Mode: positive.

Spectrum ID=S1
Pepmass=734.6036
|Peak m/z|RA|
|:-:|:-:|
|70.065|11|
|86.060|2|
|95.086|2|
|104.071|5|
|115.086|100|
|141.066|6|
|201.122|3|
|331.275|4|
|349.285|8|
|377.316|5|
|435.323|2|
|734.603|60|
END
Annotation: Low-mass fragments fit 141.066 C6H9N2O2+, 115.086 C5H11N2O+, 104.071 C4H10NO2+, 70.065 C4H8N+. Candidate ion formulas, none certain: C43H80N3O6+ (score 0.11, explains 100%). It comes off at 21.9 min.

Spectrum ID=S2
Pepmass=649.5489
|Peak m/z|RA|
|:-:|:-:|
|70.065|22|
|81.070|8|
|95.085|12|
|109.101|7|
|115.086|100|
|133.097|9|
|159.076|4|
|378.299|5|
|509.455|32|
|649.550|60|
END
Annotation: C39H73N2O5+; most likely C39H72N2O5 as [M+H]+. No structure assigned. Confidence 0.92. It comes off at 21.9 min.
Assigned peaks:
- 649.550: C39H73N2O5+ (precursor)
- 509.455: C32H61O4+ (loss of C7H12N2O)
- 378.299: C23H40NO3+
- 159.076: C6H11N2O3+
- 133.097: C5H13N2O2+
- 115.086: C5H11N2O+
- 109.101: C8H13+
- 95.085: C7H11+
- 81.070: C6H9+
- 70.065: C4H8N+
Possible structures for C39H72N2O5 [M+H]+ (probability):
- CCCCCCC=CCCCCCCCC(=O)OC(C=CCCCCCCCC)CCCCCCC(=O)NC(CCCN)C(=O)O (6%)
- CCCCCC=CCC=CCCCCCCCC(=O)OC(CCCCCCCC)CCCCCCC(=O)NC(CCCN)C(=O)O (6%)
- something else (88%)

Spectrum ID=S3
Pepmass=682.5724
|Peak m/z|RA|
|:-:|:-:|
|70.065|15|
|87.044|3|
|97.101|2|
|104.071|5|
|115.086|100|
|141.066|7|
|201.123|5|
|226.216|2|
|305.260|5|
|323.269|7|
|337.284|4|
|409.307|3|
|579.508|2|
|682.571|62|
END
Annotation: Low-mass fragments fit 141.066 C6H9N2O2+, 115.086 C5H11N2O+, 70.065 C4H8N+. Candidate ion formulas, none certain: C39H76N3O6+ (score 0.23, explains 100%). It comes off at 21.9 min.

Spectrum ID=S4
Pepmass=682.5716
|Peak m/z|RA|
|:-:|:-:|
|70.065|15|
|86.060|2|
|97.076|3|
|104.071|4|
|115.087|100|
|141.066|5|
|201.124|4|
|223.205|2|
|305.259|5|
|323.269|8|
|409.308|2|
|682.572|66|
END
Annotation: Low-mass fragments fit 141.066 C6H9N2O2+, 115.087 C5H11N2O+, 70.065 C4H8N+. Possible markers: 70.065 (proline immonium). Candidate ion formulas, none certain: C39H76N3O6+ (score 0.15, explains 95%). It comes off at 21.9 min.

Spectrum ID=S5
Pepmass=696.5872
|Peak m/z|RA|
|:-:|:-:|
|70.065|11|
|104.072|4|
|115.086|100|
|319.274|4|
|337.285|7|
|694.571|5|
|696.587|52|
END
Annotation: Ion formula probably C40H78N3O6+. Confidence 0.64. It comes off at 22.0 min.
Assigned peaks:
- 696.587: C40H78N3O6+ (precursor)
- 337.285: C20H37N2O2+
- 319.274: C20H35N2O+
- 115.086: C5H11N2O+
- 70.065: C4H8N+

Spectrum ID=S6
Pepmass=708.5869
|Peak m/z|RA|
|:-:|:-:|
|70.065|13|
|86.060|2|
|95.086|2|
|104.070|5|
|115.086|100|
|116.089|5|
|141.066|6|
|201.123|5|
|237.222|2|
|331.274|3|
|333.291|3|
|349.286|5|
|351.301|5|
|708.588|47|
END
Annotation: Low-mass fragments fit 141.066 C6H9N2O2+, 115.086 C5H11N2O+, 70.065 C4H8N+. It comes off at 22.0 min.

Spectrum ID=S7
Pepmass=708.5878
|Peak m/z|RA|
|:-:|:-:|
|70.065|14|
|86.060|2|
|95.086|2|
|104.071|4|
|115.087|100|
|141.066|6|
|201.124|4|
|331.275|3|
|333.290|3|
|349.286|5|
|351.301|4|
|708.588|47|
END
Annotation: Low-mass fragments fit 141.066 C6H9N2O2+, 115.087 C5H11N2O+, 70.065 C4H8N+. It comes off at 22.0 min.

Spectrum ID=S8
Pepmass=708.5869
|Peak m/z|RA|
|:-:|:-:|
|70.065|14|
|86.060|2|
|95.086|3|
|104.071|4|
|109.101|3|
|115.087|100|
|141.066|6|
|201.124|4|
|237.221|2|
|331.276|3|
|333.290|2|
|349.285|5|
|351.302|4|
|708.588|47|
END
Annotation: Low-mass fragments fit 141.066 C6H9N2O2+, 115.087 C5H11N2O+, 70.065 C4H8N+. It comes off at 22.0 min.

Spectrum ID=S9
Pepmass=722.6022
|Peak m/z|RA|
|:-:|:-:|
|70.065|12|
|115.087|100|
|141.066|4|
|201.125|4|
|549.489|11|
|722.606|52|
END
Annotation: Low-mass fragments fit 115.087 C5H11N2O+, 70.065 C4H8N+. It comes off at 22.0 min.

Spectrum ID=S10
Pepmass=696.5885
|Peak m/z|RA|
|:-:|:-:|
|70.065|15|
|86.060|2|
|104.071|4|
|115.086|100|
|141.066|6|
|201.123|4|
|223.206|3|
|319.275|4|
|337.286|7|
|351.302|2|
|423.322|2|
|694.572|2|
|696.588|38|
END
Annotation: Ion formula probably C40H78N3O6+. Confidence 0.64. It comes off at 22.1 min.
Assigned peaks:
- 696.588: C40H78N3O6+ (precursor)
- 337.286: C20H37N2O2+
- 141.066: C6H9N2O2+
- 115.086: C5H11N2O+
- 70.065: C4H8N+

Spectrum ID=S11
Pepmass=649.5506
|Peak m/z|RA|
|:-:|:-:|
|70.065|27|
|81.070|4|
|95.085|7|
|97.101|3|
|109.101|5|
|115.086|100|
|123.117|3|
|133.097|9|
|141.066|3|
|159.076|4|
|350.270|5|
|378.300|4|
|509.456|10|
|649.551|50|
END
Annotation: C39H73N2O5+; most likely C39H72N2O5 as [M+H]+. No structure assigned. Confidence 0.92. It comes off at 22.1 min.
Assigned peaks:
- 649.551: C39H73N2O5+ (precursor)
- 509.456: C32H61O4+ (loss of C7H12N2O)
- 350.270: C21H36NO3+
- 133.097: C5H13N2O2+
- 115.086: C5H11N2O+
- 109.101: C8H13+
- 95.085: C7H11+
- 81.070: C6H9+
- 70.065: C4H8N+
Possible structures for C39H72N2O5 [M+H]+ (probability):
- CCCCCCC=CCCCCCCCC(=O)OC(C=CCCCCCCCC)CCCCCCC(=O)NC(CCCN)C(=O)O (6%)
- CCCCCC=CCC=CCCCCCCCC(=O)OC(CCCCCCCC)CCCCCCC(=O)NC(CCCN)C(=O)O (6%)
- something else (88%)

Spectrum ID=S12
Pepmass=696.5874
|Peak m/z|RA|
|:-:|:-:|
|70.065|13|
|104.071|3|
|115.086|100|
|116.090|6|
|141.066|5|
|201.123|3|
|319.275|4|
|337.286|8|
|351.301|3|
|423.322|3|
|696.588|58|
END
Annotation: Ion formula probably C40H78N3O6+. Confidence 0.64. It comes off at 22.1 min.
Assigned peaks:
- 696.588: C40H78N3O6+ (precursor)
- 337.286: C20H37N2O2+
- 141.066: C6H9N2O2+
- 115.086: C5H11N2O+
- 70.065: C4H8N+

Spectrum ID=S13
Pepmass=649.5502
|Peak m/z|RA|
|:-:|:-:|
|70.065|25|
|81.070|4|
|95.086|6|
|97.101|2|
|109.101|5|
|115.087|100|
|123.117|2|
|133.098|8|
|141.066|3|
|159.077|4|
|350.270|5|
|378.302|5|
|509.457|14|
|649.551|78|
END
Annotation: C39H73N2O5+; most likely C39H72N2O5 as [M+H]+. No structure assigned. Confidence 0.92. It comes off at 22.1 min.
Assigned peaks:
- 649.551: C39H73N2O5+ (precursor)
- 509.457: C32H61O4+ (loss of C7H12N2O)
- 378.302: C23H40NO3+
- 350.270: C21H36NO3+
- 133.098: C5H13N2O2+
- 115.087: C5H11N2O+
- 109.101: C8H13+
- 95.086: C7H11+
- 70.065: C4H8N+
Possible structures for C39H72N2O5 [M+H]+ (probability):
- CCCCCCC=CCCCCCCCC(=O)OC(C=CCCCCCCCC)CCCCCCC(=O)NC(CCCN)C(=O)O (6%)
- CCCCCC=CCC=CCCCCCCCC(=O)OC(CCCCCCCC)CCCCCCC(=O)NC(CCCN)C(=O)O (6%)
- something else (88%)

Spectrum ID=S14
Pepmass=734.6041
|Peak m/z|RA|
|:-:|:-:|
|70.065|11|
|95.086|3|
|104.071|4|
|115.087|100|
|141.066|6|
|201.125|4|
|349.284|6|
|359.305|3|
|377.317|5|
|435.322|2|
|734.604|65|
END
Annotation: Low-mass fragments fit 141.066 C6H9N2O2+, 115.087 C5H11N2O+, 70.065 C4H8N+. Candidate ion formulas, none certain: C43H80N3O6+ (score 0.33, explains 94%). It comes off at 22.1 min.

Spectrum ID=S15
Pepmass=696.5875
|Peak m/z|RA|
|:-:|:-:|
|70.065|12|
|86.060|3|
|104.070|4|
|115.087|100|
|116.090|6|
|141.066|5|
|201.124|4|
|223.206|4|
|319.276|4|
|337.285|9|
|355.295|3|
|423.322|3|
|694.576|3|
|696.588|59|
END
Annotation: Ion formula probably C40H78N3O6+. Confidence 0.64. It comes off at 22.1 min.
Assigned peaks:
- 696.588: C40H78N3O6+ (precursor)
- 337.285: C20H37N2O2+
- 319.276: C20H35N2O+
- 201.124: C9H17N2O3+
- 141.066: C6H9N2O2+
- 115.087: C5H11N2O+
- 104.070: C4H10NO2+
- 70.065: C4H8N+

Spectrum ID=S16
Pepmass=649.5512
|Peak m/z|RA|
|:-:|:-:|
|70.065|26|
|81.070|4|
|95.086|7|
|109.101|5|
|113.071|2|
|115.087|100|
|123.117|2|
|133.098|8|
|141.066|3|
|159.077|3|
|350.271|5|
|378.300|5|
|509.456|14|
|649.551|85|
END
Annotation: C39H73N2O5+; most likely C39H72N2O5 as [M+H]+. No structure assigned. Confidence 0.92. It comes off at 22.1 min.
Assigned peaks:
- 649.551: C39H73N2O5+ (precursor)
- 509.456: C32H61O4+ (loss of C7H12N2O)
- 378.300: C23H40NO3+
- 133.098: C5H13N2O2+
- 115.087: C5H11N2O+
- 109.101: C8H13+
- 95.086: C7H11+
- 81.070: C6H9+
- 70.065: C4H8N+
Possible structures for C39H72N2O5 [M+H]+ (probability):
- CCCCCCC=CCCCCCCCC(=O)OC(C=CCCCCCCCC)CCCCCCC(=O)NC(CCCN)C(=O)O (6%)
- CCCCCC=CCC=CCCCCCCCC(=O)OC(CCCCCCCC)CCCCCCC(=O)NC(CCCN)C(=O)O (6%)
- something else (88%)

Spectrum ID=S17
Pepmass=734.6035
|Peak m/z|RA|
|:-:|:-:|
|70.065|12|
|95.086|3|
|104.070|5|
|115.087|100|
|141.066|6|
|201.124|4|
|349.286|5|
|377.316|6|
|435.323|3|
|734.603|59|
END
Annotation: Low-mass fragments fit 141.066 C6H9N2O2+, 115.087 C5H11N2O+, 104.070 C4H10NO2+, 70.065 C4H8N+. Candidate ion formulas, none certain: C43H80N3O6+ (score 0.13, explains 100%). It comes off at 22.1 min.

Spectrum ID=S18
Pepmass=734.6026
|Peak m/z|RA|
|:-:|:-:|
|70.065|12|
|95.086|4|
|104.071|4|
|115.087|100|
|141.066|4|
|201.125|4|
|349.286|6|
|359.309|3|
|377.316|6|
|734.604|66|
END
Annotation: Low-mass fragments fit 115.087 C5H11N2O+, 70.065 C4H8N+. It comes off at 22.2 min.

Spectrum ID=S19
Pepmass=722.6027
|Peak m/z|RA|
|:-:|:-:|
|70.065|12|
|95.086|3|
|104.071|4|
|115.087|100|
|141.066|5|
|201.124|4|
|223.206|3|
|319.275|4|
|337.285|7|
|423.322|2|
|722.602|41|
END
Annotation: Low-mass fragments fit 141.066 C6H9N2O2+, 115.087 C5H11N2O+, 70.065 C4H8N+. Candidate ion formulas, none certain: C42H80N3O6+ (score 0.09, explains 100%). It comes off at 22.3 min.

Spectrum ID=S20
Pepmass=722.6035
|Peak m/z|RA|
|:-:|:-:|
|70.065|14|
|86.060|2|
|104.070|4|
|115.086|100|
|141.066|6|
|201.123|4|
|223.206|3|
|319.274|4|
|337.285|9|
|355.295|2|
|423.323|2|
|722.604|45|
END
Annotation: Low-mass fragments fit 141.066 C6H9N2O2+, 115.086 C5H11N2O+, 70.065 C4H8N+. Candidate ion formulas, none certain: C42H80N3O6+ (score 0.13, explains 100%). It comes off at 22.3 min.

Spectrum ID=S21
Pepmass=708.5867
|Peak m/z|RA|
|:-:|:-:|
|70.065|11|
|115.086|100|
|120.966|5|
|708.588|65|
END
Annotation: Ion formula probably C45H78N3OS+. Confidence 0.64. It comes off at 22.3 min.
Assigned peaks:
- 708.588: C45H78N3OS+ (precursor)
- 115.086: C5H11N2O+
- 70.065: C4H8N+

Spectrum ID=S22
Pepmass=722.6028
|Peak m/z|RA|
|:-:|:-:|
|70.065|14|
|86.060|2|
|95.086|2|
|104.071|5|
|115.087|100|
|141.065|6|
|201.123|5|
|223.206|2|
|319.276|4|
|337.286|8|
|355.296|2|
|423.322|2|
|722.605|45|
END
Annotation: Low-mass fragments fit 141.065 C6H9N2O2+, 115.087 C5H11N2O+, 70.065 C4H8N+. Candidate ion formulas, none certain: C42H80N3O6+ (score 0.12, explains 97%). It comes off at 22.3 min.

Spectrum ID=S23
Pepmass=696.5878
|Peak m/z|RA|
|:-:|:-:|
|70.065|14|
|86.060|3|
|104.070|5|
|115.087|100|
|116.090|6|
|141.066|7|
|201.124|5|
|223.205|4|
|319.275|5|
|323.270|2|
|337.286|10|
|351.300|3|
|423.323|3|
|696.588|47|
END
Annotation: Ion formula probably C40H78N3O6+. Confidence 0.64. It comes off at 22.3 min.
Assigned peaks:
- 696.588: C40H78N3O6+ (precursor)
- 337.286: C20H37N2O2+
- 319.275: C20H35N2O+
- 223.205: C15H27O+
- 201.124: C9H17N2O3+
- 141.066: C6H9N2O2+
- 115.087: C5H11N2O+
- 104.070: C4H10NO2+
- 70.065: C4H8N+

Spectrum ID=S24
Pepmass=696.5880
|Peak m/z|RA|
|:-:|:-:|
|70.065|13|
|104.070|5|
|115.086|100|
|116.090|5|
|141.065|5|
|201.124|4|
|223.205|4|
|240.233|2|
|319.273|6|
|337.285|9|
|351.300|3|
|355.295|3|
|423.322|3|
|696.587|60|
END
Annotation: Ion formula probably C40H78N3O6+. Confidence 0.64. It comes off at 22.4 min.
Assigned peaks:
- 696.587: C40H78N3O6+ (precursor)
- 337.285: C20H37N2O2+
- 319.273: C20H35N2O+
- 141.065: C6H9N2O2+
- 115.086: C5H11N2O+
- 104.070: C4H10NO2+
- 70.065: C4H8N+

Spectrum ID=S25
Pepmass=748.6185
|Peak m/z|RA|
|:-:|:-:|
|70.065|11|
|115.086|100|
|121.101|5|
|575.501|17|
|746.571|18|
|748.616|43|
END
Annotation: Low-mass fragments fit 121.101 C9H13+, 115.086 C5H11N2O+, 70.065 C4H8N+. It comes off at 22.4 min.

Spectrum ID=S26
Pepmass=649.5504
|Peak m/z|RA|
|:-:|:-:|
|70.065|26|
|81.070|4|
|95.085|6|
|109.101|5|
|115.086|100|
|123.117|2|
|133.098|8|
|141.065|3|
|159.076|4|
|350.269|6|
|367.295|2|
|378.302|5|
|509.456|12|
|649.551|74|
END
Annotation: C39H73N2O5+; most likely C39H72N2O5 as [M+H]+. No structure assigned. Confidence 0.92. It comes off at 22.4 min.
Assigned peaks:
- 649.551: C39H73N2O5+ (precursor)
- 509.456: C32H61O4+ (loss of C7H12N2O)
- 378.302: C23H40NO3+
- 350.269: C21H36NO3+
- 159.076: C6H11N2O3+
- 133.098: C5H13N2O2+
- 115.086: C5H11N2O+
- 109.101: C8H13+
- 95.085: C7H11+
- 70.065: C4H8N+
Possible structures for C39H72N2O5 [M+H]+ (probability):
- CCCCCCC=CCCCCCCCC(=O)OC(C=CCCCCCCCC)CCCCCCC(=O)NC(CCCN)C(=O)O (6%)
- CCCCCC=CCC=CCCCCCCCC(=O)OC(CCCCCCCC)CCCCCCC(=O)NC(CCCN)C(=O)O (6%)
- something else (88%)

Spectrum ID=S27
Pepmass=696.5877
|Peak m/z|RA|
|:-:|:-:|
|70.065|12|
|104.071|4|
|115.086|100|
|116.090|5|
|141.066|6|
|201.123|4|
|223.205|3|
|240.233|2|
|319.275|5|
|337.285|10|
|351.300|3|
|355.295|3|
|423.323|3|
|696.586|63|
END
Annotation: Ion formula probably C40H78N3O6+. Confidence 0.64. It comes off at 22.4 min.
Assigned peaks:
- 696.586: C40H78N3O6+ (precursor)
- 337.285: C20H37N2O2+
- 319.275: C20H35N2O+
- 201.123: C9H17N2O3+
- 141.066: C6H9N2O2+
- 115.086: C5H11N2O+
- 104.071: C4H10NO2+
- 70.065: C4H8N+

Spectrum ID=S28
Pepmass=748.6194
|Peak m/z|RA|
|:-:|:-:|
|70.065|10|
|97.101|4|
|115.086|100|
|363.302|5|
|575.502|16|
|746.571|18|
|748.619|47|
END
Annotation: Low-mass fragments fit 115.086 C5H11N2O+, 70.065 C4H8N+. It comes off at 22.4 min.

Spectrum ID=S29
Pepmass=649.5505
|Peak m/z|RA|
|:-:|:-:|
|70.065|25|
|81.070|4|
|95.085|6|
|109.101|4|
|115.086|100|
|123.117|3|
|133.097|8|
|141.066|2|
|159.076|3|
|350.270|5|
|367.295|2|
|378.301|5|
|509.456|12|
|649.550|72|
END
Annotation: C39H73N2O5+; most likely C39H72N2O5 as [M+H]+. No structure assigned. Confidence 0.92. It comes off at 22.4 min.
Assigned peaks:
- 649.550: C39H73N2O5+ (precursor)
- 509.456: C32H61O4+ (loss of C7H12N2O)
- 378.301: C23H40NO3+
- 350.270: C21H36NO3+
- 133.097: C5H13N2O2+
- 115.086: C5H11N2O+
- 95.085: C7H11+
- 70.065: C4H8N+
Possible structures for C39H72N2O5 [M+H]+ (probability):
- CCCCCCC=CCCCCCCCC(=O)OC(C=CCCCCCCCC)CCCCCCC(=O)NC(CCCN)C(=O)O (6%)
- CCCCCC=CCC=CCCCCCCCC(=O)OC(CCCCCCCC)CCCCCCC(=O)NC(CCCN)C(=O)O (6%)
- something else (88%)

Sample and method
Sample origin: Vibrio
Acquired on: impact II
Preparation in this study: Cultures on agar or in broth extracted with 2:2:1 MeOH:EtOAc:H2O, wet or lyophilized; LC-MS/MS on a Bruker impact II QTOF.
Medium: agar
Extract: Lyophilized
Strain: MmMc-T24
Title: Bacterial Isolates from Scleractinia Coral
